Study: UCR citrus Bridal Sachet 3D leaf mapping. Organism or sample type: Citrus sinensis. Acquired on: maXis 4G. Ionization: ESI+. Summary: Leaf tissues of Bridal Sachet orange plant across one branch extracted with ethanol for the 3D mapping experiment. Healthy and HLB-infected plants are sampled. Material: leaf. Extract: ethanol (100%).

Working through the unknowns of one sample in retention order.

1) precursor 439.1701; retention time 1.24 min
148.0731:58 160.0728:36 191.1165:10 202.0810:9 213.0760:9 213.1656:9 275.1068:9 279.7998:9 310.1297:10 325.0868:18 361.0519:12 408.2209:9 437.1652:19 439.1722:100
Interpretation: Likely formula C20H26N2O9 ([M+H]+, ion C20H27N2O9+). This scan alone may not settle the call.
Peaks: 213.0760: C10H13O5+; 191.1165: C11H15N2O+
Chance of each structure for C20H26N2O9 [M+H]+: CNCCc1c[nH]c2ccc(OC3OC(COC(=O)CC(=O)O)C(O)C(O)C3O)cc12 (in silico) (0.16); not listed (0.84)

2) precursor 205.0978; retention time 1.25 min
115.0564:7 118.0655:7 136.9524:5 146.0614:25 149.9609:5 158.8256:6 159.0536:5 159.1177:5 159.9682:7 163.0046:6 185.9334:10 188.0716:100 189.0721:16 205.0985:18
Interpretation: Likely formula C11H12N2O2 ([M+H]+, ion C11H13N2O2+). This scan alone may not settle the call.
Peaks: 205.0985: precursor; 188.0716: C11H10NO2+ (loss of NH3); 159.0536: C9H7N2O+ (loss of C2H6O); 118.0655: C8H8N+ (loss of C3H5NO2)
Chance of each structure for C11H12N2O2 [M+H]+: Tryptophan, NC(Cc1c[nH]c2ccccc12)C(=O)O (0.37); 2-(1H-indol-3-ylmethylamino)acetic acid, O=C(O)CNCc1c[nH]c2ccccc12 (0.18); not listed (0.45)

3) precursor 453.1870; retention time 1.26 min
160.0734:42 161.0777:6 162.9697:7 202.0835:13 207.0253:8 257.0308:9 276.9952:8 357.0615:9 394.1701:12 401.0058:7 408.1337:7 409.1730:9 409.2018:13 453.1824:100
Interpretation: Likely formula C21H28N2O9 ([M+H]+, ion C21H29N2O9+). This scan alone may not settle the call.
Peaks: 453.1824: precursor; 207.0253: C5H7N2O7+
Chance of each structure for C21H28N2O9 [M+H]+: CN(C)CCc1c[nH]c2ccc(OC3OC(COC(=O)CC(=O)O)C(O)C(O)C3O)cc12 (in silico) (0.10); CN(C)CCc1c[nH]c2cccc(OC3OC(COC(=O)CC(=O)O)C(O)C(O)C3O)c12 (in silico) (0.05); not listed (0.85)

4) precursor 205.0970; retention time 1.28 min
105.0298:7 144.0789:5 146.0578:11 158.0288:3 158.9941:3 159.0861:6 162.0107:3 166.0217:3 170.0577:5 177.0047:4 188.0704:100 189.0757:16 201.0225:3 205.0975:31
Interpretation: Likely Tryptophan, NC(Cc1c[nH]c2ccccc12)C(=O)O (C11H12N2O2, [M+H]+). Class: Indoles and derivatives. This scan alone may not settle the call.
Peaks: 205.0975: precursor; 188.0704: C11H10NO2+ (loss of NH3); 144.0789: C10H10N+ (loss of CH3NO2)
Chance of each structure for C11H12N2O2 [M+H]+: Tryptophan, NC(Cc1c[nH]c2ccccc12)C(=O)O (0.72); not listed (0.28)

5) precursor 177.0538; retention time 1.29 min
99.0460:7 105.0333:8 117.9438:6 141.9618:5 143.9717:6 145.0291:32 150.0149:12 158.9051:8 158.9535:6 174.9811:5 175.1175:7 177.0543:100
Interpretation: Composition C10H9O3+; not identified further. This scan alone may not settle the call.

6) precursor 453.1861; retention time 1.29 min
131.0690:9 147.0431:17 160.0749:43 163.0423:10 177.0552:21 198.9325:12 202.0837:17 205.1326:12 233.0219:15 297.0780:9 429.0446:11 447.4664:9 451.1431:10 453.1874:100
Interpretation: Likely formula C21H28N2O9 ([M+H]+, ion C21H29N2O9+). This scan alone may not settle the call.
Peaks: 453.1874: precursor; 205.1326: C12H17N2O+; 202.0837: C12H12NO2+; 177.0552: C10H9O3+; 160.0749: C10H10NO+; 147.0431: C9H7O2+; 131.0690: C6H11O3+
Chance of each structure for C21H28N2O9 [M+H]+: CN(C)CCc1c[nH]c2ccc(OC3OC(COC(=O)CC(=O)O)C(O)C(O)C3O)cc12 (in silico) (0.10); CN(C)CCc1c[nH]c2cccc(OC3OC(COC(=O)CC(=O)O)C(O)C(O)C3O)c12 (in silico) (0.05); not listed (0.85)

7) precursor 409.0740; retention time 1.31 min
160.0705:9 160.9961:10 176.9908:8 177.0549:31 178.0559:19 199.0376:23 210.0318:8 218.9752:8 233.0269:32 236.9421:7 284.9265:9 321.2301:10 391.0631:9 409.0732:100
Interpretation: Likely O-Feruloylgalactaric acid, COc1cc(C=CC(=O)OC(C(=O)O)C(O)C(O)C(O)C(=O)O)ccc1O (C16H18O11, [M+Na]+). Class: Organooxygen compounds. This scan alone may not settle the call.
Peaks: 409.0732: precursor; 391.0631: C16H16NaO10+ (loss of H2O); 177.0549: C10H9O3+ feruloyl acylium
Chance of each structure for C16H18O11 [M+Na]+: O-Feruloylgalactaric acid, COc1cc(C=CC(=O)OC(C(=O)O)C(O)C(O)C(O)C(=O)O)ccc1O (0.80); not listed (0.20)

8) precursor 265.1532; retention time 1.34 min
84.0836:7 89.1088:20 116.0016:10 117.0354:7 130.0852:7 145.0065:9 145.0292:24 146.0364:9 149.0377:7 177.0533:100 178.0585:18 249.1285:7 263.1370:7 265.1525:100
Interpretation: Tentatively Feruloylputrescine, COc1cc(C=CC(=O)NCCCCN)ccc1O (C14H20N2O3, [M+H]+). Class: Cinnamic acids and derivatives. This scan alone may not settle the call.
Peaks: 265.1525: precursor; 177.0533: C10H9O3+ (loss of C4H12N2); 145.0292: C9H5O2+ (loss of C5H16N2O); 130.0852: C6H12NO2+ (loss of C8H9NO)
Chance of each structure for C14H20N2O3 [M+H]+: Feruloylputrescine, COc1cc(C=CC(=O)NCCCCN)ccc1O (0.56); COc1ccc(C=CC(=O)NCCCCN)cc1O (0.06); not listed (0.38)

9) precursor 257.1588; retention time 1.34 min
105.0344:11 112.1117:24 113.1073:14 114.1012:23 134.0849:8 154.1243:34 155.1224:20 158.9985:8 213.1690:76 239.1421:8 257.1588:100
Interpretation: Likely formula C11H20N4O3 ([M+H]+, ion C11H21N4O3+). This scan alone may not settle the call.
Peaks: 257.1588: precursor; 213.1690: C10H21N4O+ (loss of CO2); 114.1012: C5H12N3+ (loss of C6H9NO3); 113.1073: C6H13N2+ (loss of C5H8N2O3); 112.1117: C7H14N+ (loss of C4H7N3O3); 105.0344: C7H5O+ (loss of C4H16N4O2)

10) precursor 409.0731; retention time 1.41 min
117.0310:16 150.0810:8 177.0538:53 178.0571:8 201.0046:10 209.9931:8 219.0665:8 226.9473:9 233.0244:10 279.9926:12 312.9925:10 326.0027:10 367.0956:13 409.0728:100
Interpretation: Composition C16H18NaO11+; not identified further. This scan alone may not settle the call.

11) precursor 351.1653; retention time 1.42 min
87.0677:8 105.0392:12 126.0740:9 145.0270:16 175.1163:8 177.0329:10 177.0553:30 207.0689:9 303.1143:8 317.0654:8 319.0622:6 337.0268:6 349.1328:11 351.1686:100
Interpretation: Likely formula C16H22N4O5 ([M+H]+, ion C16H23N4O5+). This scan alone may not settle the call.
Peaks: 351.1686: precursor; 177.0553: C10H9O3+ (loss of C6H14N4O2); 145.0270: C9H5O2+
Chance of each structure for C16H22N4O5 [M+H]+: COc1cc(C=CC(=O)NC(CCCNC(=N)N)C(=O)O)ccc1O (in silico) (0.09); COc1cc(C=CC(=O)OC(=O)C(N)CCCN=C(N)N)ccc1O (0.05); not listed (0.86)

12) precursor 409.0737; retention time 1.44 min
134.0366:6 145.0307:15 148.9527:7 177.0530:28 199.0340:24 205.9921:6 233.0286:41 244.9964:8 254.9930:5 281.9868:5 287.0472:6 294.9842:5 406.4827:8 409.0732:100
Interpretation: Tentatively O-Feruloylgalactaric acid, COc1cc(C=CC(=O)OC(C(=O)O)C(O)C(O)C(O)C(=O)O)ccc1O (C16H18O11, [M+Na]+).
Peaks: 409.0732: precursor; 233.0286: C8H9O8+ (loss of C8H9NaO3); 199.0340: C10H8NaO3+
Chance of each structure for C16H18O11 [M+Na]+: O-Feruloylgalactaric acid, COc1cc(C=CC(=O)OC(C(=O)O)C(O)C(O)C(O)C(=O)O)ccc1O (0.65); not listed (0.35)

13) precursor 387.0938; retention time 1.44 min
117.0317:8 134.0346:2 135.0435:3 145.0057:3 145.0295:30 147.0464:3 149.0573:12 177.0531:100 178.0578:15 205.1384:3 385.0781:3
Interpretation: Likely formula C16H18O11 ([M+H]+, ion C16H19O11+). This scan alone may not settle the call.
Peaks: 177.0531: C10H9O3+; 117.0317: C8H5O+
Chance of each structure for C16H18O11 [M+H]+: O-Feruloylgalactaric acid, COc1cc(C=CC(=O)OC(C(=O)O)C(O)C(O)C(O)C(=O)O)ccc1O (0.26); not listed (0.74)

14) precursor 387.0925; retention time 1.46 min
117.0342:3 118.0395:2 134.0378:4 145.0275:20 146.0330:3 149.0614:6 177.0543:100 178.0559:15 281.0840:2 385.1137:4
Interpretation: Tentatively O-Feruloylgalactaric acid, COc1cc(C=CC(=O)OC(C(=O)O)C(O)C(O)C(O)C(=O)O)ccc1O (C16H18O11, [M+H]+).
Peaks: 177.0543: C10H9O3+; 145.0275: C9H5O2+
Chance of each structure for C16H18O11 [M+H]+: O-Feruloylgalactaric acid, COc1cc(C=CC(=O)OC(C(=O)O)C(O)C(O)C(O)C(=O)O)ccc1O (0.50); not listed (0.50)

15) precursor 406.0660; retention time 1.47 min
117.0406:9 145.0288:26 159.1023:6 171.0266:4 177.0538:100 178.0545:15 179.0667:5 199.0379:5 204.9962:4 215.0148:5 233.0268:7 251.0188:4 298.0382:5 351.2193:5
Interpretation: No confident match or formula.
